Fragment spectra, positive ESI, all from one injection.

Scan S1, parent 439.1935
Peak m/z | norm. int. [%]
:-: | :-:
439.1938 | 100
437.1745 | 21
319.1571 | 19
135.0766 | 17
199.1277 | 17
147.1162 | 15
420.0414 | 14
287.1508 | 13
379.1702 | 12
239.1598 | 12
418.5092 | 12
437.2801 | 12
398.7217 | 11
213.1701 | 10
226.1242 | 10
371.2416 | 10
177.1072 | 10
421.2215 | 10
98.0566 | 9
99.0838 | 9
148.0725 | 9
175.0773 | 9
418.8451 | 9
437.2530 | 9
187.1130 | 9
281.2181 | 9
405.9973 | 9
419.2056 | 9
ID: Tentative composition C20H32NaO9+. A better scan would help confirm this. RT = 4.4 min

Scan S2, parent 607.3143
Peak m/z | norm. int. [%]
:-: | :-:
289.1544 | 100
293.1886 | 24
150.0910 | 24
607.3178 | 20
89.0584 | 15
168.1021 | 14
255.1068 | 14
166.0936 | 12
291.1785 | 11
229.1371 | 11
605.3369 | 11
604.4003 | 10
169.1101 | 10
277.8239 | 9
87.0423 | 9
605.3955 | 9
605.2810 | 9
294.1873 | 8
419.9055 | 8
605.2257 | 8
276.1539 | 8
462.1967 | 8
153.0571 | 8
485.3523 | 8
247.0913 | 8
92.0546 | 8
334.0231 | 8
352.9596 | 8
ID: Tentative composition C33H43N4O7+. A better scan would help confirm this. Estimated probability 0.65. RT = 4.5 min.
Assigned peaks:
  m/z 607.3178 precursor
  m/z 293.1886 C21H25O+
  m/z 291.1785 C14H27O6+
  m/z 289.1544 C16H21N2O3+
  m/z 276.1539 C11H22N3O5+
  m/z 255.1068 C10H15N4O4+
  m/z 247.0913 C9H15N2O6+
  m/z 168.1021 C9H14NO2+
  m/z 150.0910 C9H12NO+

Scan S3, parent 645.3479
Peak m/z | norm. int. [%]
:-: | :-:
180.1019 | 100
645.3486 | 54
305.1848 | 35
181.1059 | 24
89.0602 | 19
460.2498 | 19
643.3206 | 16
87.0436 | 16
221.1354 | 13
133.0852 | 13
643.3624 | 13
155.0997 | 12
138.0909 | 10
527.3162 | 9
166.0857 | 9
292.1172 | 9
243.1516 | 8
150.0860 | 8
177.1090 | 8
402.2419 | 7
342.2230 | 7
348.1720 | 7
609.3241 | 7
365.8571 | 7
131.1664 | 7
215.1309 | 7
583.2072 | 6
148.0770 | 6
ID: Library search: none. No confident formula. By mass alone: 89.0602 C4H9O2+, 87.0436 C4H7O2+. Commonly read as 89.0602 (polyethylene glycol unit), though other structures fit. RT = 4.4 min

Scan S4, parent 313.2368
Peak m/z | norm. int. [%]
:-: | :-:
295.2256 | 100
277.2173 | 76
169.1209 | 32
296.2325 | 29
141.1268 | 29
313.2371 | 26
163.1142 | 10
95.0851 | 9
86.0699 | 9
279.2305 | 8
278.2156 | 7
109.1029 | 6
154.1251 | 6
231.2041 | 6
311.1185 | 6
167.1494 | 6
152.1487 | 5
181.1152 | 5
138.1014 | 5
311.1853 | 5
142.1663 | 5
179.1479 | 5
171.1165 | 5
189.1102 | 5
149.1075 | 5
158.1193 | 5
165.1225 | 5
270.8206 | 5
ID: C18H33O4+; most likely C18H32O4 as [M+H]+. No structure assigned. Estimated probability 0.83. RT = 4.6 min.
Assigned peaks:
  m/z 313.2371 precursor
  m/z 295.2256 C18H31O3+ (loss of H2O)
  m/z 277.2173 C18H29O2+ (loss of 2 H2O)
  m/z 171.1165 C13H15+
  m/z 169.1209 C10H17O2+
  m/z 141.1268 C9H17O+
  m/z 95.0851 C7H11+

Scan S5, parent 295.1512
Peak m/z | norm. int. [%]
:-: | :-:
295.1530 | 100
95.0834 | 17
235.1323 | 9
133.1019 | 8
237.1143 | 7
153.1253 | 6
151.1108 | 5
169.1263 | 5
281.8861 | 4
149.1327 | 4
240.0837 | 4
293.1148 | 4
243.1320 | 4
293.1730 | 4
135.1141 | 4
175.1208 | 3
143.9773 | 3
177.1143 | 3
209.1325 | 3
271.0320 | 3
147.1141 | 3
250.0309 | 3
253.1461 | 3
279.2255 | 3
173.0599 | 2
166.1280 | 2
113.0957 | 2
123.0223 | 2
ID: Tentative composition C14H24NaO5+. RT = 4.4 min

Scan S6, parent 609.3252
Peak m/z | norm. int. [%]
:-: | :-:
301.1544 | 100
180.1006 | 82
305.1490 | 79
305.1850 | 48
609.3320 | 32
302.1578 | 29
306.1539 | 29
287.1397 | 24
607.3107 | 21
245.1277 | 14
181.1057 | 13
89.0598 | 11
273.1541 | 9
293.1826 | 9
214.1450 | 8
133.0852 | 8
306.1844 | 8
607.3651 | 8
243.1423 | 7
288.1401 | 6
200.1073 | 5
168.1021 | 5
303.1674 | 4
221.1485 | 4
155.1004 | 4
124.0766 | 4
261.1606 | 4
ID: C33H45N4O7+; most likely C33H44N4O7 as [M+H]+. No structure assigned. Likely class: Tetrapyrroles and derivatives. A better scan would help confirm this. Estimated probability 0.91. RT = 4.4 min.
Assigned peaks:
  m/z 609.3320 precursor
  m/z 306.1844 C21H24NO+
  m/z 305.1850 C17H25N2O3+
  m/z 305.1490 C16H21N2O4+
  m/z 301.1544 C17H21N2O3+
  m/z 287.1397 C16H19N2O3+
  m/z 273.1541 C11H21N4O4+
  m/z 261.1606 C15H21N2O2+
  m/z 245.1277 C14H17N2O2+
  m/z 221.1485 C9H21N2O4+
  m/z 200.1073 C13H14NO+
  m/z 180.1006 C10H14NO2+
  m/z 168.1021 C9H14NO2+

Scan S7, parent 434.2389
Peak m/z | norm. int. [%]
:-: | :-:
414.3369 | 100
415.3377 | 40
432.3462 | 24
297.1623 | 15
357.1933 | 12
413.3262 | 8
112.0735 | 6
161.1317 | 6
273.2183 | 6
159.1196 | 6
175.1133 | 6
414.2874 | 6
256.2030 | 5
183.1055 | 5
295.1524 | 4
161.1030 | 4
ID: Tentative composition C20H36NO9+. A better scan would help confirm this. Some main peaks are unassigned, so the spectrum may be mixed. RT = 4.4 min

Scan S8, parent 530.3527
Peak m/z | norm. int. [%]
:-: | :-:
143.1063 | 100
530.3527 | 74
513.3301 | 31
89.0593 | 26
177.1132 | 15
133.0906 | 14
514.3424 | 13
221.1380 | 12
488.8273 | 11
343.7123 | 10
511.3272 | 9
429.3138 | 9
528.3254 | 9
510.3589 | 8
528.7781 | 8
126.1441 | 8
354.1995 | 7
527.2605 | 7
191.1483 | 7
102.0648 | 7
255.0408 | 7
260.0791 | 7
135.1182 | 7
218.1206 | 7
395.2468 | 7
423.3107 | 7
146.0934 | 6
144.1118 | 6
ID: [M+NH4]+ of C24H48O11; best candidate, uncertain: CCCCCC(=O)OCCOCCOCCOCCOCCOCCOCCOCCOCCO. A better scan would help confirm this. Estimated probability 0.67. RT = 4.4 min.
Structure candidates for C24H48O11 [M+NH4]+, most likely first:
  CCCCCC(=O)OCCOCCOCCOCCOCCOCCOCCOCCOCCO 0.67
  something else 0.33
Assigned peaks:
  m/z 530.3527 precursor
  m/z 221.1380 C10H21O5+
  m/z 143.1063 C8H15O2+
  m/z 89.0593 C4H9O2+

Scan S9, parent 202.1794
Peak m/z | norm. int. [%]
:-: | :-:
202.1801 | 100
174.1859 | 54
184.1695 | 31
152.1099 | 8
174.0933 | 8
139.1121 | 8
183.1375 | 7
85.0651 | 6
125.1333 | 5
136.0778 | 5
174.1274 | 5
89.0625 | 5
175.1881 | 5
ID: C11H24NO2+; most likely C11H23NO2 as [M+H]+. No structure assigned. Estimated probability 0.84. RT = 4.5 min.
Structure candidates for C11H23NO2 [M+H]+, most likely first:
  11-aminoundecanoicacid, NCCCCCCCCCCC(=O)O 0.13
  something else 0.87
Assigned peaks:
  m/z 202.1801 precursor
  m/z 184.1695 C11H22NO+ (loss of H2O)
  m/z 174.1859 C10H24NO+ (loss of CO)
  m/z 139.1121 C9H15O+ (loss of C2H9NO)
  m/z 85.0651 C5H9O+

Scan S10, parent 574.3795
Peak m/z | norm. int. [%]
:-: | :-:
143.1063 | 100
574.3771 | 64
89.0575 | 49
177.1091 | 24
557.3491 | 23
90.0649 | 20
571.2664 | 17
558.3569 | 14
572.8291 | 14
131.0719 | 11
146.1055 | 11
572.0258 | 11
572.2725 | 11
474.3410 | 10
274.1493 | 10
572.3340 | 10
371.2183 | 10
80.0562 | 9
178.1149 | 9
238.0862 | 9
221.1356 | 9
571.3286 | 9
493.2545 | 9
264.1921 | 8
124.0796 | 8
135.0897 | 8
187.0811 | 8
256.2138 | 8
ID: Ion formula C26H56NO12+; adduct and structure open. A better scan would help confirm this. Estimated probability 0.93. RT = 4.4 min.
Assigned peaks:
  m/z 574.3771 precursor
  m/z 557.3491 C26H53O12+ (loss of NH3)
  m/z 474.3410 C25H48NO7+
  m/z 238.0862 C15H12NO2+
  m/z 143.1063 C8H15O2+
  m/z 131.0719 C9H9N+•

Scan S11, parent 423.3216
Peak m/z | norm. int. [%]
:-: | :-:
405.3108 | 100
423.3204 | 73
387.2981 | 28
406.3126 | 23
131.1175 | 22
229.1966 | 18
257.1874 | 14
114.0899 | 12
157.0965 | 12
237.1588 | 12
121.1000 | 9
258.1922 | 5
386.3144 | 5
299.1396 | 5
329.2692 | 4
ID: C24H43N2O4+; most likely C24H42N2O4 as [M+H]+. No structure assigned. Estimated probability 0.83. RT = 4.6 min.
Assigned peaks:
  m/z 423.3204 precursor
  m/z 405.3108 C24H41N2O3+ (loss of H2O)
  m/z 387.2981 C24H39N2O2+ (loss of 2 H2O)
  m/z 329.2692 C19H37O4+ (loss of C5H6N2)
  m/z 237.1588 C13H21N2O2+
  m/z 157.0965 C7H13N2O2+
  m/z 131.1175 C6H15N2O+
  m/z 121.1000 C9H13+

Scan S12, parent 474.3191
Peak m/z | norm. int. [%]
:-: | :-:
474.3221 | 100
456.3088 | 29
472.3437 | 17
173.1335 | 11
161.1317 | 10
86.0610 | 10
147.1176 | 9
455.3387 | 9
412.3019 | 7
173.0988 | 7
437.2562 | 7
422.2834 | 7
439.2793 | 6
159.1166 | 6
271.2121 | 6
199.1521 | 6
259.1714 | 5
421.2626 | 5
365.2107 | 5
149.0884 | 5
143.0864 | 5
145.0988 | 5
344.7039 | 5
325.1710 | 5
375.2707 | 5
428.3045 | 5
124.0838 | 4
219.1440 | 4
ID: Tentative composition C28H44NO5+. A better scan would help confirm this. RT = 4.7 min

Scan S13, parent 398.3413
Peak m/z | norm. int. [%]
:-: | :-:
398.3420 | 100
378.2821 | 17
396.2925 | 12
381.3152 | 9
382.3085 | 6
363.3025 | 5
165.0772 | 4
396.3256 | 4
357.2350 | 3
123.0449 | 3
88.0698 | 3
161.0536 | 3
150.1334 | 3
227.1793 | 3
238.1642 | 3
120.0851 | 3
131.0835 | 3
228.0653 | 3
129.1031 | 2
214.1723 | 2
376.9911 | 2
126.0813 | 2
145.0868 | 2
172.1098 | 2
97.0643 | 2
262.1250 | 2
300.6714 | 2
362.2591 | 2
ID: Tentative composition C27H44NO+. A better scan would help confirm this. RT = 4.4 min

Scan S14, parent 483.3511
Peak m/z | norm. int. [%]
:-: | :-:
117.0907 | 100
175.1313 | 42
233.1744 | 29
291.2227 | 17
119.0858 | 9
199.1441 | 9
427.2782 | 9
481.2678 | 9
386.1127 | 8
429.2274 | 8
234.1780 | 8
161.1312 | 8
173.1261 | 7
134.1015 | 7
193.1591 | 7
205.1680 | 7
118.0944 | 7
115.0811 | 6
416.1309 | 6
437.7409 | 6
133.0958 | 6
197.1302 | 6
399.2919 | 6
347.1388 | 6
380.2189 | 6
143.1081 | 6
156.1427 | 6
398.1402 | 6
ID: [M+H]+ of C24H50O9, probably PPG (8), CC(O)COC(C)COC(C)COC(C)COC(C)COC(C)COC(C)COC(C)CO. Likely class: Organooxygen compounds. Estimated probability 0.83. RT = 4.5 min.
Structure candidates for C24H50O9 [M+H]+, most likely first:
  PPG (8), CC(O)COC(C)COC(C)COC(C)COC(C)COC(C)COC(C)COC(C)CO 0.83
  CC(O)COC(C)COC(C)COC(C)COCC(C)OCC(C)OCC(C)OCC(C)O 0.04
  something else 0.13
Assigned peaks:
  m/z 233.1744 C12H25O4+
  m/z 193.1591 C13H21O+
  m/z 161.1312 C12H17+
  m/z 119.0858 C9H11+
  m/z 117.0907 C6H13O2+

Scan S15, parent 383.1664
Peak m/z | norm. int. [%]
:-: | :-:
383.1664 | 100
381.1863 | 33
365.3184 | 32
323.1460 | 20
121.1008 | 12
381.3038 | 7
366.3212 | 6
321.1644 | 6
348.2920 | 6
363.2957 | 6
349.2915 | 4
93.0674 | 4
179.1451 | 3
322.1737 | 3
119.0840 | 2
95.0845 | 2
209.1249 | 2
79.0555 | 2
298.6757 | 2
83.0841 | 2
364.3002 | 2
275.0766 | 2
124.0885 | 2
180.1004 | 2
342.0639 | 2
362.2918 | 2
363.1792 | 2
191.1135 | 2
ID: Tentative composition C17H28NaO8+. A better scan would help confirm this. RT = 4.7 min

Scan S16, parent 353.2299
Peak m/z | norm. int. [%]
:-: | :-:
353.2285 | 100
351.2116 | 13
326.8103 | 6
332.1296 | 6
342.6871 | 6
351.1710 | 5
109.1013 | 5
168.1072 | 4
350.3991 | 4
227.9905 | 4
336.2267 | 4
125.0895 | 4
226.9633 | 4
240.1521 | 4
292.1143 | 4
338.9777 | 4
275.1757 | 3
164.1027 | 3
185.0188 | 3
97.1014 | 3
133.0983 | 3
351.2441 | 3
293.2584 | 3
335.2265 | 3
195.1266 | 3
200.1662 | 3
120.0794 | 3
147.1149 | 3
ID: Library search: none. No confident formula. By mass alone: 109.1013 C8H13+, 97.1014 C7H13+. RT = 4.6 min

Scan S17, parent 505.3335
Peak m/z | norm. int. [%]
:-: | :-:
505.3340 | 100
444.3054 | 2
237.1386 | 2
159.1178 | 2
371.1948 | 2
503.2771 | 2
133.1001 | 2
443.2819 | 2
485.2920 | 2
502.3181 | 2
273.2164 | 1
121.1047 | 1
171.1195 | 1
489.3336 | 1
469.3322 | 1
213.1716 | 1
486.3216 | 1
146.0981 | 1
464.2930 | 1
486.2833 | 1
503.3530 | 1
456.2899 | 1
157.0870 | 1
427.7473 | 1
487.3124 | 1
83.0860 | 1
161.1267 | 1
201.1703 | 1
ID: Tentative composition C26H49O9+. A better scan would help confirm this. RT = 4.5 min

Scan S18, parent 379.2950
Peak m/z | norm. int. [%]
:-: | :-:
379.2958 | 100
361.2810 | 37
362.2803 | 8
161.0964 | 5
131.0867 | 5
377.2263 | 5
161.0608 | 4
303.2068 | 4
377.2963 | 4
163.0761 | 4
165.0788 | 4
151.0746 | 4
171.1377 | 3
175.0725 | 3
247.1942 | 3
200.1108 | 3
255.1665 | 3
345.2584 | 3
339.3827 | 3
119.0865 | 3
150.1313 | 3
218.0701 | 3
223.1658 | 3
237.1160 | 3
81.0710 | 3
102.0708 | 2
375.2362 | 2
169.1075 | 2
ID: Tentative composition C22H39N2O3+. A better scan would help confirm this. RT = 4.5 min

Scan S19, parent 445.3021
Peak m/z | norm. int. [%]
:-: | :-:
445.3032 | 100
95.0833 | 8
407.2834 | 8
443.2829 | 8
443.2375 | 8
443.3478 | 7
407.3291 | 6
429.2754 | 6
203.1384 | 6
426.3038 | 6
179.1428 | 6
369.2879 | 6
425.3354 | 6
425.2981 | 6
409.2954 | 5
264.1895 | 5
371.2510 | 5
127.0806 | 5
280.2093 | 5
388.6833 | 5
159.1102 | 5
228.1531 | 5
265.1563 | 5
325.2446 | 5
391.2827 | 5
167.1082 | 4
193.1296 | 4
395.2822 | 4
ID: Ion formula C24H42N2NaO4+; adduct and structure open. This ion alone may not settle the call. RT = 4.6 min

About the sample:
Organism or sample type: Homo sapiens
Instrument: maXis
Study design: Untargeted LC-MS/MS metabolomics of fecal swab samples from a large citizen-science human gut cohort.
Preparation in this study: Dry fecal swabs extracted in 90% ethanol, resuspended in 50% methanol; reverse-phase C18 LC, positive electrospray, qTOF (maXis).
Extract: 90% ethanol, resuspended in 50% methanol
Material: feces
Clinical group: healthy
Study: AmericanGut3K dataset
